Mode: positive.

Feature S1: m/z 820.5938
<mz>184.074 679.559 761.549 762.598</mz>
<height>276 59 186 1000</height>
<assignment>"" "" "C43H81KNO5P+•" "C44H86KNO4P+ (C2H2O2 lost)"</assignment>
What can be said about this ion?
Best ion formula, uncertain: C46H88KNO6P+. Another ion of the same compound would help confirm this. Retention time: 7.5 min.

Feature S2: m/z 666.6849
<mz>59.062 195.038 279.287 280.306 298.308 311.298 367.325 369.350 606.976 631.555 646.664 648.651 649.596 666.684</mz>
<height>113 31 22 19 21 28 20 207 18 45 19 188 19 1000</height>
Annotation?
Unknown. Retention time: 9.0 min.

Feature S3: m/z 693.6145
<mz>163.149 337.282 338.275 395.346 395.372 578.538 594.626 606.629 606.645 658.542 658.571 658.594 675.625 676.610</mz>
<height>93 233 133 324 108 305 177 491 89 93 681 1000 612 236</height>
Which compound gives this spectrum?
Fragments with one fitting formula: 163.149 C12H19+. Retention time: 8.7 min.

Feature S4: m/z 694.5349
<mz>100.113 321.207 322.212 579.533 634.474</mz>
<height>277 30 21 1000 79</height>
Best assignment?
The ion is C37H77NO8P+. Retention time: 8.0 min.

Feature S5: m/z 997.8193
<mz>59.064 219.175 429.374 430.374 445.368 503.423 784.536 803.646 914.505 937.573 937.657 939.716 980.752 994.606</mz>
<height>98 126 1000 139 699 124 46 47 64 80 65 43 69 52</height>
<assignment>"" "C15H23O+" "C29H49O2+" "" "C29H49O3+" "C36H55O+" "" "" "" "" "" "" "" ""</assignment>
Which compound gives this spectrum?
Best ion formula, uncertain: C66H109O6+. Retention time: 9.1 min.

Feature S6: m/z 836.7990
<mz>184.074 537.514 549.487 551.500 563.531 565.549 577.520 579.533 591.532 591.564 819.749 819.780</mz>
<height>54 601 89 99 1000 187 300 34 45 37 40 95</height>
<assignment>"" "" "" "" "" "" "" "" "" "" "" "C53H103O5+ (NH3 lost)"</assignment>
What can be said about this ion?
Best ion formula, uncertain: C53H106NO5+. Class: Glycerolipids. This scan alone may not settle the call. Retention time: 11.1 min.

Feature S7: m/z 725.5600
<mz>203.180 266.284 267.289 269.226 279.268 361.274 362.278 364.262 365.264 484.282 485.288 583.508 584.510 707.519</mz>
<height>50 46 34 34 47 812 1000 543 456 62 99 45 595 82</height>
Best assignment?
Formula candidates: C41H78N2O6P+ (86% of fragment height). Retention time: 6.8 min.

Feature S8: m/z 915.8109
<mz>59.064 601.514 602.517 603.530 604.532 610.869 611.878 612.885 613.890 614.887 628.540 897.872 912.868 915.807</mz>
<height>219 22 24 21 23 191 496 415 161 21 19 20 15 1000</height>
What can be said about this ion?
Best ion formula, uncertain: C58H108NO6+. What was isolated is the M+1 isotope of that ion. Retention time: 10.5 min.

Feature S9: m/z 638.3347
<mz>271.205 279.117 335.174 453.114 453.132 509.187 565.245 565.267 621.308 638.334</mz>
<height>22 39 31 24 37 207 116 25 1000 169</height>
<assignment>"" "" "" "" "" "C25H35O7P2+" "" "" "C33H51O7P2+ (NH3 lost)" "precursor"</assignment>
What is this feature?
Best ion formula, uncertain: C33H54NO7P2+. Retention time: 7.1 min.
Candidates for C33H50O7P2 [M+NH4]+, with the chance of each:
CC(C)(C)c1ccc(OP2OCC3(CO2)COP(=O)(Oc2ccc(C(C)(C)C)cc2C(C)(C)C)OC3)c(C(C)(C)C)c1 0.39
other 0.61

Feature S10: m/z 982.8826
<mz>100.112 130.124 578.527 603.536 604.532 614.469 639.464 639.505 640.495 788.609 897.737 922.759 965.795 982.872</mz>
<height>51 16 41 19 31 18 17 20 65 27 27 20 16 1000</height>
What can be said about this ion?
Best ion formula, uncertain: C63H116NO6+. This scan alone may not settle the call. Retention time: 10.6 min.

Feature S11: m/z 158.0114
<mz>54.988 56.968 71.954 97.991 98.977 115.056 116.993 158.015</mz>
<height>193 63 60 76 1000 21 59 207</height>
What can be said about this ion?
Reads as inorganic or metal-containing ion. Retention time: 9.0 min.

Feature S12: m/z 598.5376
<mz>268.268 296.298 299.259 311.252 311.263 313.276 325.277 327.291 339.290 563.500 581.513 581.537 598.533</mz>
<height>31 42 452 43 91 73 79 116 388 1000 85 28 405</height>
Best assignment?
The ion is C36H72NO5+. Retention time: 7.7 min.

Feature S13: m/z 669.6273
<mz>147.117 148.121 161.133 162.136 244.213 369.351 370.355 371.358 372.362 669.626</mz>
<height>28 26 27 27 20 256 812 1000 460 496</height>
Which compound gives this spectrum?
Formula candidates: C44H81N2O2+ (84% of fragment height). Retention time: 10.8 min.

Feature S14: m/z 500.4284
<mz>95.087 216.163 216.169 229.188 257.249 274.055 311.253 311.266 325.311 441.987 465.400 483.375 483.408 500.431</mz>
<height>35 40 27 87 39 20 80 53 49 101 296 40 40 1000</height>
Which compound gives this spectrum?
Best ion formula, uncertain: C29H58NO5+. Retention time: 5.6 min.

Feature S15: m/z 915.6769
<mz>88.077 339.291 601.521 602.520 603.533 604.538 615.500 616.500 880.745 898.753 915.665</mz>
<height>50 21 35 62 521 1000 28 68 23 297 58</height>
<assignment>"" "" "" "" "C39H71O4+" "C41H73K+•" "" "" "" "" ""</assignment>
What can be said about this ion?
Best ion formula, uncertain: C57H96KO6+. Retention time: 10.0 min.

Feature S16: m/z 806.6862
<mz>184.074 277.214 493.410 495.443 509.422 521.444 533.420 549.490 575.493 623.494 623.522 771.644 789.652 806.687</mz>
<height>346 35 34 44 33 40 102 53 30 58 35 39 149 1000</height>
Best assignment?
A weak lead: PC O-38:0, C46H94NO7P, [M+H]+. What was isolated is the M+2 isotope of that ion. Retention time: 8.8 min.

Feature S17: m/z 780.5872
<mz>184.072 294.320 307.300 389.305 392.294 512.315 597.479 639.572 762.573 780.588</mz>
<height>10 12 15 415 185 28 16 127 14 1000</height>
<assignment>"" "" "" "C25H41O3+" "" "C27H47NO6P+" "" "C43H75O3+" "" "precursor"</assignment>
Annotation?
A weak lead: PE O-40:5, C45H82NO7P, [M+H]+. Retention time: 7.7 min.

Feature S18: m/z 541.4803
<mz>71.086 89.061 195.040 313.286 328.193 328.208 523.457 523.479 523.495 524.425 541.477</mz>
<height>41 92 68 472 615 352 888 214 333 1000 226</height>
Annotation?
The ion is C33H65O5+. Another ion of the same compound would help confirm this. Much of the strong signal is not assigned to this ion. Retention time: 7.5 min.

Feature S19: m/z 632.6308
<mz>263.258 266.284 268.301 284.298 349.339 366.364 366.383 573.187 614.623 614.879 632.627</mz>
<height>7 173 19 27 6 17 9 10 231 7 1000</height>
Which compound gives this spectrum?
Mass differences fit H2O to 614.623. Formula candidates: C42H82NO2+ (59% of fragment height). Under C42H82NO2+: assigned ions: 614.623 C42H80NO+, 268.301 C18H38N+, 266.284 C18H36N+. Retention time: 8.7 min.

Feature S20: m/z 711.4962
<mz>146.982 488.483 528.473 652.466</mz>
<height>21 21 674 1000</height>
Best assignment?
Best ion formula, uncertain: C42H67N2O7+. Another ion of the same compound would help confirm this. Retention time: 5.5 min.

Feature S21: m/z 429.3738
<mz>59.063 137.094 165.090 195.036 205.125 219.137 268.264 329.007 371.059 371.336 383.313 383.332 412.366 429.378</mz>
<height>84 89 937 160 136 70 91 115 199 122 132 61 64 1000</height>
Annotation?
The ion is C29H49O2+. This scan alone may not settle the call. Retention time: 5.2 min.

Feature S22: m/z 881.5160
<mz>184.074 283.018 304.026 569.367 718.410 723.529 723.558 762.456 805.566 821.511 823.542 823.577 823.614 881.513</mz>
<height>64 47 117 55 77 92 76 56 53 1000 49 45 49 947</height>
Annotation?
Best ion formula, uncertain: C45H79NaO13P+. Another ion of the same compound would help confirm this. Retention time: 5.3 min.

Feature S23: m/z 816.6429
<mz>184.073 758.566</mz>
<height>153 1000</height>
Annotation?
Best ion formula, uncertain: C46H91NO8P+. This scan alone may not settle the call. Retention time: 6.3 min.

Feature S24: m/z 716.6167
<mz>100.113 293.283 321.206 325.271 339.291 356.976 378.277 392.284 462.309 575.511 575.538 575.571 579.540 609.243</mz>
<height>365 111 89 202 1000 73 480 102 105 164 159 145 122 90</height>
<assignment>"" "" "C19H29O4+" "" "C21H39O3+" "" "C23H38O4+•" "" "" "" "C38H71O3+" "" "" ""</assignment>
What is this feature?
Best ion formula, uncertain: C45H82NO5+. Retention time: 7.5 min.

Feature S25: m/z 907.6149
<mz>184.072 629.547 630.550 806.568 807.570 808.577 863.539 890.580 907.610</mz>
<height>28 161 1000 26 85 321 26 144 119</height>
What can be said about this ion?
Best ion formula, uncertain: C47H89NO13P+. What was isolated is the M+1 isotope of that ion. Retention time: 6.2 min.

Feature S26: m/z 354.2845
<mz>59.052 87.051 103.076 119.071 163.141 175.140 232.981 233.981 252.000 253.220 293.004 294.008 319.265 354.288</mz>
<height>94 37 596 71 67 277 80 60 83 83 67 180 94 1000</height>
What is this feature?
Fragments with one fitting formula: 119.071 C5H11O3+, 103.076 C5H11O2+. Retention time: 5.3 min.

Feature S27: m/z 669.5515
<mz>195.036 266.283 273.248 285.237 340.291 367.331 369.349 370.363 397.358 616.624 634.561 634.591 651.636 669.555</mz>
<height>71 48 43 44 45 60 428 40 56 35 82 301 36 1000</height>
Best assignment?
No confident match or formula. Retention time: 9.0 min.

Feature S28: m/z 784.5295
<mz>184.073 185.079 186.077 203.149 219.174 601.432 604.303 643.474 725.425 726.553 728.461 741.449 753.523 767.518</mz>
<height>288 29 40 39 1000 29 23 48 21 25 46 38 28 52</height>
<assignment>"C7H10N3O3+" "" "" "" "C15H23O+" "" "" "" "" "" "C44H62N3O6+ (C4H8 lost)" "" "" ""</assignment>
What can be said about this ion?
[M+H]+ of C48H69N3O6; best candidate, uncertain: Irganox 3114, CC(C)(C)c1cc(Cn2c(=O)n(Cc3cc(C(C)(C)C)c(O)c(C(C)(C)C)c3)c(=O)n(Cc3cc(C(C)(C)C)c(O)c(C(C)(C)C)c3)c2=O)cc(C(C)(C)C)c1O. Class: Benzene and substituted derivatives. Retention time: 5.8 min.
Candidates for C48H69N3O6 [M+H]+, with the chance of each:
Irganox 3114, CC(C)(C)c1cc(Cn2c(=O)n(Cc3cc(C(C)(C)C)c(O)c(C(C)(C)C)c3)c(=O)n(Cc3cc(C(C)(C)C)c(O)c(C(C)(C)C)c3)c2=O)cc(C(C)(C)C)c1O 0.59
CC(C)(C)c1cc(Cn2c(=O)n(Cc3cc(C(C)(C)C)c(O)c(C(C)(C)C)c3)c(=O)n(Cc3ccc(C(C)(C)C)c(O)c3C(C)(C)C)c2=O)cc(C(C)(C)C)c1O 0.03
other 0.38

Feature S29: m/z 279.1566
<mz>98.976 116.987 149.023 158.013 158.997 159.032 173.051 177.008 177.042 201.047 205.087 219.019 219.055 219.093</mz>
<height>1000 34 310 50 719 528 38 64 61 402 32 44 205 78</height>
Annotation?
Likely calcium adduct ion: CaC10H27N2O4+. Retention time: 8.7 min.

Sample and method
Species: Homo sapiens
Run details: material: blood plasma; time: baseline before first ECT; method: QTOF positive mode; clinical group: treatment-resistant depression; treatment: electroconvulsive therapy
Title: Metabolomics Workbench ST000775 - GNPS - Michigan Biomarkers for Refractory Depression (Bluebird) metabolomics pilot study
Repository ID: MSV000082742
